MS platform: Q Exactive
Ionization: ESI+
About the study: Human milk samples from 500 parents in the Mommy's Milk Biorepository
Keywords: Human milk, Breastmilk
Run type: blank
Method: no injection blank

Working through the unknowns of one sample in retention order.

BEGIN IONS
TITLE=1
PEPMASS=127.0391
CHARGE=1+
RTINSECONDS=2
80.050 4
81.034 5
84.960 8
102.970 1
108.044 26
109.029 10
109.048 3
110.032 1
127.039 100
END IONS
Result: Composition C6H7O3+; not identified further.

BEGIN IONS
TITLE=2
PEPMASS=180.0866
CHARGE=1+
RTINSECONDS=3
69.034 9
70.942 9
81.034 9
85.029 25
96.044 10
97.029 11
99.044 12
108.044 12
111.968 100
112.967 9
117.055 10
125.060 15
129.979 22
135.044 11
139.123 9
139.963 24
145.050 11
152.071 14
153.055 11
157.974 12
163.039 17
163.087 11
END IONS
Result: Ion formula probably C6H14NO5+. Some main peaks are unassigned, so the spectrum may be mixed.

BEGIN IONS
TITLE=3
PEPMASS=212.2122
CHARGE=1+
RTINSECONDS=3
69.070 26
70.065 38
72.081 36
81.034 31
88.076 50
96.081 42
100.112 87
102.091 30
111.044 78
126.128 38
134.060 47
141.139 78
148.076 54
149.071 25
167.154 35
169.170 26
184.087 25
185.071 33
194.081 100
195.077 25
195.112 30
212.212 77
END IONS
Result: Composition C12H26N3+; not identified further. This ion alone may not settle the call.

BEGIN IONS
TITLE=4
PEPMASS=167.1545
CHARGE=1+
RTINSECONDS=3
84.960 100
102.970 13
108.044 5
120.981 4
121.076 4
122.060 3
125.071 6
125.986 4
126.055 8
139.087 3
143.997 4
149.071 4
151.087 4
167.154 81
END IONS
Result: Ion formula probably C10H19N2+. The call may need more than this one scan. Some main peaks are unassigned, so the spectrum may be mixed.

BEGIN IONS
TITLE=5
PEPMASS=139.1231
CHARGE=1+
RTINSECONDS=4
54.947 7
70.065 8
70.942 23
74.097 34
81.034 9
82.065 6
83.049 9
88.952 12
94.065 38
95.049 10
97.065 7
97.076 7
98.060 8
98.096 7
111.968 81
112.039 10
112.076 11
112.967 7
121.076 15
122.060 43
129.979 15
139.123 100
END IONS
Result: Ion formula probably C8H15N2+. Some main peaks are unassigned, so the spectrum may be mixed.

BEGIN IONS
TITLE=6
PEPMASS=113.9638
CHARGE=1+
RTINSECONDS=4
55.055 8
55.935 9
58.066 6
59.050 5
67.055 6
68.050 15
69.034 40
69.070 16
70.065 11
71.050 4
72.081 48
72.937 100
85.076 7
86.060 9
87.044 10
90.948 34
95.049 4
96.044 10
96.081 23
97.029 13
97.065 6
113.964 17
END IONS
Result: Likely iron adduct ion: FeC2H4NO+. This scan alone may not settle the call. (p = 0.95)

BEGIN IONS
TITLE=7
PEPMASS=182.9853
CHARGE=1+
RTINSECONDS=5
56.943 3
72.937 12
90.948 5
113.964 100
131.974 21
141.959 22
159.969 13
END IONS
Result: Likely inorganic or metal-containing ion. (p = 0.80)

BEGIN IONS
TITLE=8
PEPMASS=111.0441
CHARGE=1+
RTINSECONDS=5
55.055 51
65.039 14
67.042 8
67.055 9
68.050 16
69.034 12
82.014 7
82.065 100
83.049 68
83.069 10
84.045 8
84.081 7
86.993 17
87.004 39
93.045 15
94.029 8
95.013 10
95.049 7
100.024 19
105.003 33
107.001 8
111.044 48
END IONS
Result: Likely formula C6H6O2 ([M+H]+, ion C6H7O2+).

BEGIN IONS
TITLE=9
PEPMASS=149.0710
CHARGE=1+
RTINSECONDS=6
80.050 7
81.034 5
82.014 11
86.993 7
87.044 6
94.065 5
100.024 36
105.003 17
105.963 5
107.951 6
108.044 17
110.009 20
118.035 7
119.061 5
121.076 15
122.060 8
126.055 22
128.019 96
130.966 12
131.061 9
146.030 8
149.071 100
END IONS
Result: Composition C8H9N2O+; not identified further. This scan alone may not settle the call. Some main peaks are unassigned, so the spectrum may be mixed.

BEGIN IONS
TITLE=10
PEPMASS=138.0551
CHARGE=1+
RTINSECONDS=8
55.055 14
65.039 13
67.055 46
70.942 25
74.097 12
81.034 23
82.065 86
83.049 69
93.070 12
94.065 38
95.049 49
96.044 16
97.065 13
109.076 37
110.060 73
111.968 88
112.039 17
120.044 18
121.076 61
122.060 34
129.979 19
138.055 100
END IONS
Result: Composition C7H8NO2+; not identified further. (p = 0.99).
Peaks: 138.055 precursor | 120.044 C7H6NO+ (H2O lost) | 112.039 C5H6NO2+ (C2H2 lost) | 110.060 C6H8NO+ (CO lost) | 96.044 C5H6NO+ (C2H2O lost) | 95.049 C6H7O+ (HNCO lost) | 94.065 C6H8N+ (CO2 lost) | 83.049 C5H7O+ (C2HNO lost) | 82.065 C5H8N+ (C2O2 lost) | 81.034 C5H5O+ (C2H3NO lost) | 67.055 C5H7+ (C2HNO2 lost) | 65.039 C5H5+ (C2H3NO2 lost) | 55.055 C4H7+ (C3HNO2 lost)

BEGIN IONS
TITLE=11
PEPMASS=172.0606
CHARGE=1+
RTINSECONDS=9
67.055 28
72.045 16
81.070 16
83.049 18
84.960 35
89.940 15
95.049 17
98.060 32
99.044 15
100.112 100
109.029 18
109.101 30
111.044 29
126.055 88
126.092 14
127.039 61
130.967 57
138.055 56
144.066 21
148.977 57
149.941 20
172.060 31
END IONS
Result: Composition C7H10NO4+; not identified further. This scan alone may not settle the call.

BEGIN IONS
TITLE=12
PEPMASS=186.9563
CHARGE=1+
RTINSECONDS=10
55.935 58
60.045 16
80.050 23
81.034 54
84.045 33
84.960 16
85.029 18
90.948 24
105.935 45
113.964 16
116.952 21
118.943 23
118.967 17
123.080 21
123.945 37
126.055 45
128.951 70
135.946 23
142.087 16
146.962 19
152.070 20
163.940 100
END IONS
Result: Likely inorganic or metal-containing ion. (p = 0.80)

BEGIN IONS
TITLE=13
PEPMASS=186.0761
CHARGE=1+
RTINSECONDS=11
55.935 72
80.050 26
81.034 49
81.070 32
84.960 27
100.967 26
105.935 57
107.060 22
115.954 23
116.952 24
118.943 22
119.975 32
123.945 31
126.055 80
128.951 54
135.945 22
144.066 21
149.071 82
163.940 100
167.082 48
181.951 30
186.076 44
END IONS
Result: Composition C8H12NO4+; not identified further. This scan alone may not settle the call. Some main peaks are unassigned, so the spectrum may be mixed.

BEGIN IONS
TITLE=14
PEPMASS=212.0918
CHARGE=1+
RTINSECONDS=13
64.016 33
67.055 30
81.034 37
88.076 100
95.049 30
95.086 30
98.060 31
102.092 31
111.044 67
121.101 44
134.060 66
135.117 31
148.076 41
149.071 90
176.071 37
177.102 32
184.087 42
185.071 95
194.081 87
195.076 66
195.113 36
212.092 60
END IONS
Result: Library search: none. No confident formula. Precursor loses H2O to 194.081, 2 H2O to 176.071, CH2O2 + H2O to 148.076. Fragments with one fitting formula: 111.044 C6H7O2+, 102.092 C5H12NO+, 98.060 C5H8NO+, 95.086 C7H11+, 95.049 C6H7O+, 88.076 C4H10NO+, 81.034 C5H5O+, 67.055 C5H7+.

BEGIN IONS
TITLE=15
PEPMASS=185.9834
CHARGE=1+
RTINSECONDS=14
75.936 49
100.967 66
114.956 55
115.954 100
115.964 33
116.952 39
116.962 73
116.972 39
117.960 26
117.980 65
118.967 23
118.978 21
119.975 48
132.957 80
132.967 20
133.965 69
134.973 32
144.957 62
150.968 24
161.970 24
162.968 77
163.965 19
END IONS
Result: Likely inorganic or metal-containing ion. (p = 0.80)

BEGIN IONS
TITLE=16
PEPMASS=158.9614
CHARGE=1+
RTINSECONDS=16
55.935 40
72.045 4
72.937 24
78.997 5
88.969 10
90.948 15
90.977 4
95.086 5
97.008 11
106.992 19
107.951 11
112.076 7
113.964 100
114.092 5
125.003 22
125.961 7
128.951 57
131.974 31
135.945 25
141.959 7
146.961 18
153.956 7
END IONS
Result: Likely inorganic or metal-containing ion. (p = 0.80)

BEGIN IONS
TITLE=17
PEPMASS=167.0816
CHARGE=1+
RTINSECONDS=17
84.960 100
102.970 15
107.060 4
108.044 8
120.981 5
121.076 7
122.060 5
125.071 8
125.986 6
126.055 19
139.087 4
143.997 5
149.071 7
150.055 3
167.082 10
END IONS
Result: Likely formula C8H10N2O2 ([M+H]+, ion C8H11N2O2+). Some main peaks are unassigned, so the spectrum may be mixed.

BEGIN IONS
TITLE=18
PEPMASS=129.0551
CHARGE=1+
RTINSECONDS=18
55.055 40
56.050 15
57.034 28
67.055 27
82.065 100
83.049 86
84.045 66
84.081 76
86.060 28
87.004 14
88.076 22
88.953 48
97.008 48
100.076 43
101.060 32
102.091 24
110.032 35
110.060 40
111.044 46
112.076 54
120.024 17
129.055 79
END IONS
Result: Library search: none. No confident formula. Precursor loses H2O to 111.044, CO to 101.060, CH2O2 to 83.049, C2H2O3 to 55.055. Fragments with one fitting formula: 111.044 C6H7O2+, 101.060 C5H9O2+, 84.045 C4H6NO+, 83.049 C5H7O+, 67.055 C5H7+, 57.034 C3H5O+, 56.050 C3H6N+, 55.055 C4H7+. Possible markers: 84.045 (glutamate or glutamine fragment).

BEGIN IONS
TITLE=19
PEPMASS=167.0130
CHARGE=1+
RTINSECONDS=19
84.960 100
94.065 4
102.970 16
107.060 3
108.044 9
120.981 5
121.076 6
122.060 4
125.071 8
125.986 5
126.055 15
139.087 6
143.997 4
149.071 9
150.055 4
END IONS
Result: Likely calcium adduct ion: CaC5H7N2O2+. (p = 0.65)

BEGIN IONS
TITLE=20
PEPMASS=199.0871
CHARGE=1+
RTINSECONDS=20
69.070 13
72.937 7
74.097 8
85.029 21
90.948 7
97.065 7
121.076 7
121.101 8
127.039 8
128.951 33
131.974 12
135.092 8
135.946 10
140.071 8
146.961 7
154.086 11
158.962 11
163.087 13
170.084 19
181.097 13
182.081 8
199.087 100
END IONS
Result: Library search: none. No confident formula. Fragments with one fitting formula: 135.092 C8H11N2+, 121.101 C9H13+, 121.076 C7H9N2+, 97.065 C6H9O+, 69.070 C5H9+.

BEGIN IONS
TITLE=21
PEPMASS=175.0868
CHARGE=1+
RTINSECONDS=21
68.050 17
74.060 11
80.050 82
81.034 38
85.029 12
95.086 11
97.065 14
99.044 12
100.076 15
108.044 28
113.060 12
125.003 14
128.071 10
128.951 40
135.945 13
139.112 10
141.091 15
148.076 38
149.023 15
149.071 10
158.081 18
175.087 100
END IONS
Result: Ion formula probably C10H11N2O+. (p = 0.81).
Peaks: 175.087 precursor | 149.071 C8H9N2O+ (C2H2 lost) | 148.076 C9H10NO+ (HCN lost) | 108.044 C6H6NO+ (C4H5N lost) | 97.065 C6H9O+ (C4H2N2 lost) | 81.034 C5H5O+ (C5H6N2 lost) | 80.050 C5H6N+ (C5H5NO lost) | 68.050 C4H6N+

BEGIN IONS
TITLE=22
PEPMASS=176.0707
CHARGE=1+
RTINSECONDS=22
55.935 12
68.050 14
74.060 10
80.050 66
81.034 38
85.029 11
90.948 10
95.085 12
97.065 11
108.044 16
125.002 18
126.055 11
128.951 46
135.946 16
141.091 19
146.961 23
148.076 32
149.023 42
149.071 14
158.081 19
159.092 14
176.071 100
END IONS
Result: Ion formula probably C10H10NO2+.
